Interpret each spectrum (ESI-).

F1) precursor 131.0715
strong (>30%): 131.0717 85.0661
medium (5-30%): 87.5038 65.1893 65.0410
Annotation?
Composition C6H11O3-; not identified further. This scan alone may not settle the call. (p = 0.98). tR 2.4 min. Collision energy 77.
Fragment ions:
- 131.0717 C6H11O3- precursor
- 85.0661 C5H9O- (loss of CH2O2)

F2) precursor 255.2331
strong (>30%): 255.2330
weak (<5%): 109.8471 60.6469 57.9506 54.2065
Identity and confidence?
Composition C16H31O2-; not identified further. This scan alone may not settle the call. tR 2.4 min. Collision energy 77.

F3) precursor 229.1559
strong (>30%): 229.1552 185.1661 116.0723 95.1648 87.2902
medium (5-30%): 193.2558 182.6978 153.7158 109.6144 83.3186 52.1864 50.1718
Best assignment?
Likely formula C11H22N2O3 ([M-H]-, ion C11H21N2O3-). Much of the strong signal is not assigned to this ion. tR 2.4 min. Collision energy 77.

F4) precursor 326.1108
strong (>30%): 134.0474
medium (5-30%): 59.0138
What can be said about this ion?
[M+CH3COO]- of C10H13N5O4, probably Adenosine, Nc1ncnc2c1ncn2C1OC(CO)C(O)C1O. Likely class: Purine nucleosides. (p = 0.72). tR 2.4 min. Collision energy 77.
Ranked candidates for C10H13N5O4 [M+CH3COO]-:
- Adenosine, Nc1ncnc2c1ncn2C1OC(CO)C(O)C1O: 0.72
- something else: 0.28
Fragment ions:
- 134.0474 C5H4N5- deprotonated adenine
- 59.0138 C2H3O2-

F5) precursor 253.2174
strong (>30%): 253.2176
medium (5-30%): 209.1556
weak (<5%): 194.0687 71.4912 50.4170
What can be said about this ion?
Composition C16H29O2-; not identified further. This scan alone may not settle the call. tR 2.4 min. Collision energy 77.

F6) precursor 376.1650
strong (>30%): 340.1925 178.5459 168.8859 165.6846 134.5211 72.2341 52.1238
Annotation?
Composition C16H27ClN3O5-; not identified further. Another ion of the same compound would help confirm this. Much of the strong signal is not assigned to this ion. tR 2.4 min. Collision energy 77.

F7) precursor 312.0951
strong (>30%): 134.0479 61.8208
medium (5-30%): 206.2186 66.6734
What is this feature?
Composition C11H14N5O6-; not identified further. This scan alone may not settle the call. (p = 0.98). tR 2.4 min. Collision energy 77.
Fragment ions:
- 134.0479 C5H4N5-

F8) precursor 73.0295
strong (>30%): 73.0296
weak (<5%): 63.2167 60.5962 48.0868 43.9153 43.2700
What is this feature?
Best ion formula, uncertain: C3H5O2-. This scan alone may not settle the call. tR 2.4 min. Collision energy 77.

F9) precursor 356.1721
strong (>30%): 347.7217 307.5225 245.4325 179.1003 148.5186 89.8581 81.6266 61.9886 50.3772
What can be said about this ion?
Best ion formula, uncertain: C17H26NO7-. This scan alone may not settle the call. Much of the strong signal is not assigned to this ion. tR 2.4 min. Collision energy 77.

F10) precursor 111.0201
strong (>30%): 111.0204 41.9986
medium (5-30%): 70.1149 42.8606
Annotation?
Composition C4H3N2O2-; not identified further. This scan alone may not settle the call. (p = 0.98). tR 2.4 min. Collision energy 77.
Fragment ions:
- 111.0204 C4H3N2O2- precursor
- 41.9986 CNO- (loss of C3H3NO)

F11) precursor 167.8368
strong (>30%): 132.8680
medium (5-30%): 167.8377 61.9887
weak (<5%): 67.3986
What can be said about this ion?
Likely inorganic or metal-containing ion. This scan alone may not settle the call. (p = 0.78). tR 2.4 min. Collision energy 77.

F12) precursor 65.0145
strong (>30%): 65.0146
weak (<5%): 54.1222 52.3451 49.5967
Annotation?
Composition C3HN2-; not identified further. This scan alone may not settle the call. tR 2.5 min. Collision energy 77.

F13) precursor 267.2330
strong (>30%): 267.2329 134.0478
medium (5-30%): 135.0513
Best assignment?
Composition C17H31O2-; not identified further. This scan alone may not settle the call. The spectrum may be mixed. tR 2.5 min. Collision energy 77.

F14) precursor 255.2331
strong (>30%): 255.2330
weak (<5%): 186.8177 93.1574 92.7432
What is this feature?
Composition C16H31O2-; not identified further. This scan alone may not settle the call. tR 2.5 min. Collision energy 77.

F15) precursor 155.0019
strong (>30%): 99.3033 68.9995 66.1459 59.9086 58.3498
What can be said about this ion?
Best ion formula, uncertain: C3H7O5S-. This scan alone may not settle the call. Much of the strong signal is not assigned to this ion. tR 2.5 min. Collision energy 77.

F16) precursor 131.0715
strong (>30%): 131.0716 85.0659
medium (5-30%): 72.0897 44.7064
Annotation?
Composition C6H11O3-; not identified further. This scan alone may not settle the call. (p = 0.98). tR 2.5 min. Collision energy 77.
Fragment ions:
- 131.0716 C6H11O3- precursor
- 85.0659 C5H9O- (loss of CH2O2)

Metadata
Organism or sample type: Escherichia coli
MS platform: Thermo Orbitrap Exploris 240
Preparation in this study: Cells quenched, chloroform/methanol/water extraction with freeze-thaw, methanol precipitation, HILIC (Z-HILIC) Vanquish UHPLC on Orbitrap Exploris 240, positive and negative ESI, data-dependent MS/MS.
Dose: 4x MIC
Time: 0 h
Strain: clinical isolate
Material: bacterial cell pellet
Project: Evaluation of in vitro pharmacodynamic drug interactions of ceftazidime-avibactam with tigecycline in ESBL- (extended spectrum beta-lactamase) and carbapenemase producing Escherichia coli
